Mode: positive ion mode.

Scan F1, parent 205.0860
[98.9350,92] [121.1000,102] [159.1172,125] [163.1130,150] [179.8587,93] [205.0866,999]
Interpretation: Tentative composition C12H13O3+. A better scan would help confirm this. Observed at 23.5 min.

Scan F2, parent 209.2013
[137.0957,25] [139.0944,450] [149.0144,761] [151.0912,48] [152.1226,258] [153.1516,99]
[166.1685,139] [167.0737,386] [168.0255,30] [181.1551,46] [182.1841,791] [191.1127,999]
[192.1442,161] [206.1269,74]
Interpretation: Composition C13H25N2+; not identified further. A better scan would help confirm this. Much of the strong signal is not assigned to this ion. Observed at 23.7 min.

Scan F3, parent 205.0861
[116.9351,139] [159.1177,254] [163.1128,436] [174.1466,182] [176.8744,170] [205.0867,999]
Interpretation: Composition C12H13O3+; not identified further. A better scan would help confirm this. Observed at 23.9 min.

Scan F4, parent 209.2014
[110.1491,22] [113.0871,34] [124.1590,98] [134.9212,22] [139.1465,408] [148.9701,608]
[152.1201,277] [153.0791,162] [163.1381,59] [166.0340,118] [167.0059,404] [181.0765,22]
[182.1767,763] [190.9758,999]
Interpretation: Tentative composition C13H25N2+. A better scan would help confirm this. Much of the strong signal is not assigned to this ion. Observed at 24.0 min.

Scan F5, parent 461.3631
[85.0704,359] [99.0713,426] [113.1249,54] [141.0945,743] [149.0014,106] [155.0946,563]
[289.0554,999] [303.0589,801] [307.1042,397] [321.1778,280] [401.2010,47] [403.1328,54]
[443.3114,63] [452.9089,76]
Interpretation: Tentative composition C29H49O4+. A better scan would help confirm this. Much of the strong signal is not assigned to this ion. Observed at 24.0 min.

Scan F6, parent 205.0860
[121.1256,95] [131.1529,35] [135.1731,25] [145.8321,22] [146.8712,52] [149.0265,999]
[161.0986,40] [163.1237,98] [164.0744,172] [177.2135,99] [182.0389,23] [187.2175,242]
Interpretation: Tentative composition C12H13O3+. Much of the strong signal is not assigned to this ion. Observed at 24.2 min.

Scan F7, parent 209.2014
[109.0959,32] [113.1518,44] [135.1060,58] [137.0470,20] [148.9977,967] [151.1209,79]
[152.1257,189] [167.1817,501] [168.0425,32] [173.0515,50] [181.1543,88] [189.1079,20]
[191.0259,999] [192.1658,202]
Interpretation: Composition C13H25N2+; not identified further. A better scan would help confirm this. Observed at 24.3 min.

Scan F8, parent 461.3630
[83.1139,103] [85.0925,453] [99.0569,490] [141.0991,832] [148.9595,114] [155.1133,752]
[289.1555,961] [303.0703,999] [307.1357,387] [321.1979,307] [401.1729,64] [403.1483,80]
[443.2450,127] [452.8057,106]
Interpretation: Composition C29H49O4+; not identified further. A better scan would help confirm this. Much of the strong signal is not assigned to this ion. Observed at 24.3 min.

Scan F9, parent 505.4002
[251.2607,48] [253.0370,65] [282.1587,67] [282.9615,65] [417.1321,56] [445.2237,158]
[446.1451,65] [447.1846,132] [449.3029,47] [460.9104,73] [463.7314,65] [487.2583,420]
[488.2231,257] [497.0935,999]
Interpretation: Tentative composition C30H53N2O4+. A better scan would help confirm this. Much of the strong signal is not assigned to this ion. Observed at 24.4 min.

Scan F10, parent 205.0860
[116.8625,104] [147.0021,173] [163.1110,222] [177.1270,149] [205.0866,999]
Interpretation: Tentative composition C12H13O3+. Observed at 24.4 min.

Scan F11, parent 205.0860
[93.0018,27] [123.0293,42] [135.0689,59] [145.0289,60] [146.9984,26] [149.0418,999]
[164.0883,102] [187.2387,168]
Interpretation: Tentative composition C12H13O3+. A better scan would help confirm this. Much of the strong signal is not assigned to this ion. Observed at 24.4 min.

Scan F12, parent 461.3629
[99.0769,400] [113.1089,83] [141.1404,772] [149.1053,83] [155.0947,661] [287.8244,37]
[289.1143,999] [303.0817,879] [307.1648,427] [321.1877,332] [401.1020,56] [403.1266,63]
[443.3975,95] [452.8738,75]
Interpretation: Composition C29H49O4+; not identified further. A better scan would help confirm this. Much of the strong signal is not assigned to this ion. Observed at 24.5 min.

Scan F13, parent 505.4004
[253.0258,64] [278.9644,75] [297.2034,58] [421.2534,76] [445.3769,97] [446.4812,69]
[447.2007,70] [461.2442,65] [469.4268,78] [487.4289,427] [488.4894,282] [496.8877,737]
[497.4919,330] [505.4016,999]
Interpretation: Tentative composition C30H53N2O4+. A better scan would help confirm this. Observed at 24.6 min.

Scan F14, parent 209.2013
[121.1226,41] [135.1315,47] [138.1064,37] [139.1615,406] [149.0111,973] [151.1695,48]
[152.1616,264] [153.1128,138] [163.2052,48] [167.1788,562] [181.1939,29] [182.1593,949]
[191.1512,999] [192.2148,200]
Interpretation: Composition C13H25N2+; not identified further. A better scan would help confirm this. Much of the strong signal is not assigned to this ion. Observed at 24.6 min.

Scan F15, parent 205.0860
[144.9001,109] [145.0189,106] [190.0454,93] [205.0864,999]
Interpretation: Tentative composition C12H13O3+. Observed at 24.6 min.

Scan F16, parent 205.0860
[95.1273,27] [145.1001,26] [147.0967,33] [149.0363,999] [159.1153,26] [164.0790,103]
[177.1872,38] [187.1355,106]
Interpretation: Composition C12H13O3+; not identified further. A better scan would help confirm this. Much of the strong signal is not assigned to this ion. Observed at 24.6 min.

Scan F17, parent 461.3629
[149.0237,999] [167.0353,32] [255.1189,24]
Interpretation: Ion C29H49O4+, likely [M+H]+ of C29H48O4; structure open. Likely class: Benzene and substituted derivatives. Observed at 24.6 min.
Fragment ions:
m/z 149.0237 C8H5O3+
Candidates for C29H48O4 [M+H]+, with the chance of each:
1-O-decyl 2-O-undecyl benzene-1,2-dicarboxylate, CCCCCCCCCCCOC(=O)c1ccccc1C(=O)OCCCCCCCCCC (0.16)
2-henicosoxycarbonylbenzoic acid, CCCCCCCCCCCCCCCCCCCCCOC(=O)c1ccccc1C(=O)O (0.10)
2-O-heptan-2-yl 1-O-tetradecyl benzene-1,2-dicarboxylate, CCCCCCCCCCCCCCOC(=O)c1ccccc1C(=O)OC(C)CCCCC (0.03)
not listed (0.71)

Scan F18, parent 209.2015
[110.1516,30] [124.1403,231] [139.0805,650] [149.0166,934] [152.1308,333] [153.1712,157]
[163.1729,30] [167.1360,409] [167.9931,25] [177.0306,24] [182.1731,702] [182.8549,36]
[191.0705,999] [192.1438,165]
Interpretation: Tentative composition C13H25N2+. A better scan would help confirm this. Much of the strong signal is not assigned to this ion. Observed at 24.9 min.

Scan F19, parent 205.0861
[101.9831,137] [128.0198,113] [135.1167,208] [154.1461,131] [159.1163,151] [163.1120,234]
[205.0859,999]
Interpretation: Composition C12H13O3+; not identified further. A better scan would help confirm this. Observed at 24.9 min.

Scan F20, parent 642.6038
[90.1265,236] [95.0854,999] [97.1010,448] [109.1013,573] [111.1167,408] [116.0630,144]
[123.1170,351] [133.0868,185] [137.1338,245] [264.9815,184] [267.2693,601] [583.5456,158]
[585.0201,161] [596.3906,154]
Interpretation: Ion C39H80NO5+, likely [M+NH4]+ of C39H76O5; structure open. Likely class: Glycerolipids. Observed at 24.9 min.
Fragment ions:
m/z 267.2693 C18H35O+
m/z 123.1170 C9H15+
m/z 116.0630 C9H8+•
m/z 111.1167 C8H15+
m/z 109.1013 C8H13+
m/z 97.1010 C7H13+
m/z 95.0854 C7H11+

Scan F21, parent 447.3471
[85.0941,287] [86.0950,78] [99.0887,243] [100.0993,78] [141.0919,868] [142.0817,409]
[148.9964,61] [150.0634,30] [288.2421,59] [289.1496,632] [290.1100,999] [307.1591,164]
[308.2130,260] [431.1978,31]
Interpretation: Tentative composition C28H47O4+. Much of the strong signal is not assigned to this ion. Observed at 25.0 min.

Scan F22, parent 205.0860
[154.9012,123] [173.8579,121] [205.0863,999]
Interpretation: Composition C12H13O3+; not identified further. A better scan would help confirm this. Observed at 25.0 min.

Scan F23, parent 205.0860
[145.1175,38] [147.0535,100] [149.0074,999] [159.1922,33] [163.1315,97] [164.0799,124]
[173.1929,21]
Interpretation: Tentative composition C12H13O3+. Much of the strong signal is not assigned to this ion. Observed at 25.0 min.

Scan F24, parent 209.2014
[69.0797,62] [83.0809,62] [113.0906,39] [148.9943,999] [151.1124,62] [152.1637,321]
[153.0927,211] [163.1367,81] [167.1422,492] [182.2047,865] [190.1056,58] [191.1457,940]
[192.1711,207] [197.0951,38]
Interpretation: Composition C13H25N2+; not identified further. A better scan would help confirm this. Much of the strong signal is not assigned to this ion. Observed at 25.0 min.

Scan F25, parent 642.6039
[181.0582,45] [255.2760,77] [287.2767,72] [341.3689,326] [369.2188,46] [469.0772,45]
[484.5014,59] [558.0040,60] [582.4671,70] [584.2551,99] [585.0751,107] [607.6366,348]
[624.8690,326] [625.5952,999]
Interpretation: Tentative composition C39H80NO5+. Observed at 25.1 min.

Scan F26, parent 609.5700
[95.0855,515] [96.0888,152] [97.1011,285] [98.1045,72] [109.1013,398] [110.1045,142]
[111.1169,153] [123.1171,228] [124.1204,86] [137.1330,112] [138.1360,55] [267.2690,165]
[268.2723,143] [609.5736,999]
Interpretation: Low-mass fragments fit 137.1330 C10H17+, 123.1171 C9H15+, 111.1169 C8H15+, 109.1013 C8H13+, 97.1011 C7H13+, 95.0855 C7H11+. Ranked ion formulas (unconfirmed): C41H73N2O+ 0.12. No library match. Observed at 25.1 min.

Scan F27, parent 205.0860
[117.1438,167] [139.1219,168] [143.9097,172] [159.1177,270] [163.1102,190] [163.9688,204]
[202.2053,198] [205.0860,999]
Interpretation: Tentative composition C12H13O3+. A better scan would help confirm this. Observed at 25.2 min.

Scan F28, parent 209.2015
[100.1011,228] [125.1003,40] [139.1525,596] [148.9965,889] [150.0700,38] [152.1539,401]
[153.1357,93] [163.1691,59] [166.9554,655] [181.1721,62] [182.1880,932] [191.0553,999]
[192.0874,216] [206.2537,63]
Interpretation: Composition C13H25N2+; not identified further. A better scan would help confirm this. Much of the strong signal is not assigned to this ion. Observed at 25.2 min.

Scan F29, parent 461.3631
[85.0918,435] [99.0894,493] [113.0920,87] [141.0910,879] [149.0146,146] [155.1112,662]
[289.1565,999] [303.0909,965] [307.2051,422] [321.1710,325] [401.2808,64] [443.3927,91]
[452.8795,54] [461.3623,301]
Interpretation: Composition C29H49O4+; not identified further. A better scan would help confirm this. Much of the strong signal is not assigned to this ion. Observed at 25.2 min.

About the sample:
Sample origin: Homo sapiens
MS platform: LTQ Velos ETD
Sample metadata: clinical group: reference population, no known metabolic disease; material: cerebrospinal fluid; method: LC-MS/MS lipidomics, positive mode
Title: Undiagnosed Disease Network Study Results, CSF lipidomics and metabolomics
